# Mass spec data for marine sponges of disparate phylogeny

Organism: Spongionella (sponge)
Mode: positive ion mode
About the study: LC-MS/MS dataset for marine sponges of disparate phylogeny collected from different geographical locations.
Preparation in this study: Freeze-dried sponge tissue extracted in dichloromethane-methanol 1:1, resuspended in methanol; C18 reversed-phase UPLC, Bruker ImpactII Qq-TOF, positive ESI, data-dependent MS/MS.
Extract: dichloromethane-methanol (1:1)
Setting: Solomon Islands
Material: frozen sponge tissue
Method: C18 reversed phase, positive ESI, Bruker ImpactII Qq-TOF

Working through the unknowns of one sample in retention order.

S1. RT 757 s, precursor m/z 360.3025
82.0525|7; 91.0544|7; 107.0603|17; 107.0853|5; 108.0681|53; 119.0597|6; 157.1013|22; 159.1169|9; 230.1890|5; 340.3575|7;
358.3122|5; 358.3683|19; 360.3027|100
Low-mass fragments fit 159.1169 C12H15+, 157.1013 C12H13+, 91.0544 C7H7+.

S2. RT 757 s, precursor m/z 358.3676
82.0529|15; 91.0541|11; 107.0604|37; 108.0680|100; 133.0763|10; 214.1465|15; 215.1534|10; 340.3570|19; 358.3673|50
Losses from the precursor: H2O to 340.3570. The ion is C22H48NO2+. This scan alone may not settle the call. Some main peaks are unassigned, so the spectrum may be mixed.

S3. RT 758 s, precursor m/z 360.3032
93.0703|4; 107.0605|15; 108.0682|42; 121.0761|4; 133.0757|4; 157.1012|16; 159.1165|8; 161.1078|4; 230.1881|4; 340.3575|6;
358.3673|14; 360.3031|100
Low-mass fragments fit 159.1165 C12H15+, 157.1012 C12H13+, 93.0703 C7H9+. Candidate ion formulas, none certain: C22H38N3O+ 0.08.

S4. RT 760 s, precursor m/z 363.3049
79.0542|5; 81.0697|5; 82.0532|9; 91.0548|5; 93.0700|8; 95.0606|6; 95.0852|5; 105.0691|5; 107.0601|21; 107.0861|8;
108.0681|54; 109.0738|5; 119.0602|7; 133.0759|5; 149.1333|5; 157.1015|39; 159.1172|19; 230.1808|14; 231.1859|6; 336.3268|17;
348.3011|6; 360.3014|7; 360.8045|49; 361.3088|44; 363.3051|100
Tentative composition C27H39+. This scan alone may not settle the call. Some main peaks are unassigned, so the spectrum may be mixed.

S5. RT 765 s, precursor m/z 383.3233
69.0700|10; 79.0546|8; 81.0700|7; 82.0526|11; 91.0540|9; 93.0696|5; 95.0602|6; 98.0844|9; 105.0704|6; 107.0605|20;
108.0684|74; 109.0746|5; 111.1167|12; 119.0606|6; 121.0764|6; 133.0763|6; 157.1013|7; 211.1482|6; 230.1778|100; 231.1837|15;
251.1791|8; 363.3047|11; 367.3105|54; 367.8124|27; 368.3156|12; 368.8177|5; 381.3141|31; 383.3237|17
Low-mass fragments fit 111.1167 C8H15+, 91.0540 C7H7+, 69.0700 C5H9+.

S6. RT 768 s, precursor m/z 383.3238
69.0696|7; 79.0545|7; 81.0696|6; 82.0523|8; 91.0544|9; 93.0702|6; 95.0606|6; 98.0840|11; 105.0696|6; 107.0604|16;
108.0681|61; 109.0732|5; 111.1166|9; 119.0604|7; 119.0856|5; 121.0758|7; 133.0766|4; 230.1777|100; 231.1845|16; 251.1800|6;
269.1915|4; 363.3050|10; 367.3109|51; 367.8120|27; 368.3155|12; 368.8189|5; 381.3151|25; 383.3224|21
Low-mass fragments fit 111.1166 C8H15+, 91.0544 C7H7+, 69.0696 C5H9+.

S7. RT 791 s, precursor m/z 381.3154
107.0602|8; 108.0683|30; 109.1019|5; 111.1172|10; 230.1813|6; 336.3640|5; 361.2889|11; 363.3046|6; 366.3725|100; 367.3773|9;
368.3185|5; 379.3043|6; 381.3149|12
Low-mass fragments fit 111.1172 C8H15+, 109.1019 C8H13+.

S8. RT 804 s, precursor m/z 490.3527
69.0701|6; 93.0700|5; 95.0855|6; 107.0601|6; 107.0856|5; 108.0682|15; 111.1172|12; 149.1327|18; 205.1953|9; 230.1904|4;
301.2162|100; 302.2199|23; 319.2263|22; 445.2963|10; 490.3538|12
Tentative composition C29H48NO5+.

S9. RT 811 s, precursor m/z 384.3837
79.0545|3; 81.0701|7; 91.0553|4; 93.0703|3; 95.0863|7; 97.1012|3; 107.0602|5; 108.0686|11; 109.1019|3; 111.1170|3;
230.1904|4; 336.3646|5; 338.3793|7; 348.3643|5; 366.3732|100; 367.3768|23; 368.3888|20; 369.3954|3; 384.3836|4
Losses from the precursor: H2O to 366.3732. A weak lead: SPB 24:1;O2, C24H49NO2, [M+H]+.

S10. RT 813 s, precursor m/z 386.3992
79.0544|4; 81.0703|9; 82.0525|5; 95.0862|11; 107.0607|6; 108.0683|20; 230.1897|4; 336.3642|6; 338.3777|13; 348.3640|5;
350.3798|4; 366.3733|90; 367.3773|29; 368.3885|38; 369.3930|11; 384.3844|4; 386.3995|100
Losses from the precursor: H2O to 368.3885. C24H52NO2+; most likely C24H51NO2 as [M+H]+. No structure assigned.

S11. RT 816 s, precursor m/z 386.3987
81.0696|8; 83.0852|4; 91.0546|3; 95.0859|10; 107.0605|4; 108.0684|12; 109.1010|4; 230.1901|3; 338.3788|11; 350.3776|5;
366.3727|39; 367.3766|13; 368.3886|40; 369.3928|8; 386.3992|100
Losses from the precursor: H2O to 368.3886, 2 H2O to 350.3776. C24H52NO2+; most likely C24H51NO2 as [M+H]+. No structure assigned.

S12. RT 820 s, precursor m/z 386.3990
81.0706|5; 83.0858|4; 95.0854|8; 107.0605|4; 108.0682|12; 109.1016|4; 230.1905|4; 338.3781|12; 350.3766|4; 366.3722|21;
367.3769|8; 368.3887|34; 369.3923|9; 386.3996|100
Losses from the precursor: H2O to 368.3887, 2 H2O to 350.3766. C24H52NO2+; most likely C24H51NO2 as [M+H]+. No structure assigned.

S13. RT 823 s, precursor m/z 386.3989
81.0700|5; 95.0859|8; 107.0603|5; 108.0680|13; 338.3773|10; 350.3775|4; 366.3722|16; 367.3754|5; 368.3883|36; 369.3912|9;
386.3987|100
Losses from the precursor: H2O to 368.3883, 2 H2O to 350.3775. C24H52NO2+; most likely C24H51NO2 as [M+H]+. No structure assigned.

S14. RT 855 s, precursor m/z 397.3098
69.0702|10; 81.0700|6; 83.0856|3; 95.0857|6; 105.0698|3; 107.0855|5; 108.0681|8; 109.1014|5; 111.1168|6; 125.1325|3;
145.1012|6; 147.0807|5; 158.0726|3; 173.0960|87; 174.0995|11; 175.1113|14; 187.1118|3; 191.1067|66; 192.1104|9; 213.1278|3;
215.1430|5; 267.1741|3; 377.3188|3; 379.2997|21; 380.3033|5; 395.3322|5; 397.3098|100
Losses from the precursor: H2O to 379.2997. C27H41O2+; most likely C27H40O2 as [M+H]+. No structure assigned.
Structure candidates for C27H40O2 [M+H]+, most likely first: CC(C)=CCCC(C)C1CCC2C3=C(CCC21C)C1(C)CCC(O)CC1=CC3=O (in silico) (0.13); other (0.87)

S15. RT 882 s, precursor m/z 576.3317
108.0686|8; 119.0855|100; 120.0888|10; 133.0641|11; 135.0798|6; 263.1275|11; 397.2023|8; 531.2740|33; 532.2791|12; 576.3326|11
Losses from the precursor: C2H7N to 531.2740. Low-mass fragments fit 119.0855 C9H11+.

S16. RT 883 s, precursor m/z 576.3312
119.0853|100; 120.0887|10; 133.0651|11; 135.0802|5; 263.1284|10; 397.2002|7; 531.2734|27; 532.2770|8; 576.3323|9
Losses from the precursor: C2H7N to 531.2734. Low-mass fragments fit 119.0853 C9H11+.

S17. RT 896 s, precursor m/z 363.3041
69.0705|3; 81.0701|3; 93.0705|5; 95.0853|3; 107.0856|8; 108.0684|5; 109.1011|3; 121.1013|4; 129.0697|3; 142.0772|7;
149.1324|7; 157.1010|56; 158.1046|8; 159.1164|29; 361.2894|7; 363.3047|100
Tentative composition C27H39+.
Structure candidates for C27H42O2 [M+H-2H2O]+, most likely first: CC(C)=CCCC(C)C1CCC2C3=CC=C4CC(O)CC(O)C4(C)C3CCC21C (0.18); CC(C)=CCCC(C)C1CCC2C(C=CC3=C(C)C(O)CC(O)C3)=CCCC21C (0.07); CC(C)CC=CC(C)C1CCC2C3=CC=C4C(O)C(O)CCC4(C)C3CCC21C (in silico) (0.03); other (0.72)

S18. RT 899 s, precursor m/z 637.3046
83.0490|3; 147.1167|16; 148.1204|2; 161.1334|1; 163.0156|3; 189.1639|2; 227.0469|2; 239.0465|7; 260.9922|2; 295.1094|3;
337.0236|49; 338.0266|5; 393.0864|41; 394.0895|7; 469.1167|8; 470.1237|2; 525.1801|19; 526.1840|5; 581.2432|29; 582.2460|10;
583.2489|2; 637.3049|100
Losses from the precursor: C4H8 to 581.2432. Tentative composition C33H51O8P2+.
Structure candidates for C33H50O8P2 [M+H]+, most likely first: CC(C)(C)c1ccc(OP2(=O)OCC3(CO2)COP(=O)(Oc2ccc(C(C)(C)C)cc2C(C)(C)C)OC3)c(C(C)(C)C)c1 (0.47); other (0.53)

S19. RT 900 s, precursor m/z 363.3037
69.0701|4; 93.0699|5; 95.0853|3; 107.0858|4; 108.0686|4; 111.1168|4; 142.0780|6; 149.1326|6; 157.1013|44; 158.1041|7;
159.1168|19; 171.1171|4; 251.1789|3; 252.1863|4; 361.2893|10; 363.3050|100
Tentative composition C27H39+.
Structure candidates for C27H42O2 [M+H-2H2O]+, most likely first: CC(C)=CCCC(C)C1CCC2C3=CC=C4CC(O)CC(O)C4(C)C3CCC21C (0.18); CC(C)=CCCC(C)C1CCC2C(C=CC3=C(C)C(O)CC(O)C3)=CCCC21C (0.07); CC(C)CC=CC(C)C1CCC2C3=CC=C4C(O)C(O)CCC4(C)C3CCC21C (in silico) (0.03); other (0.72)
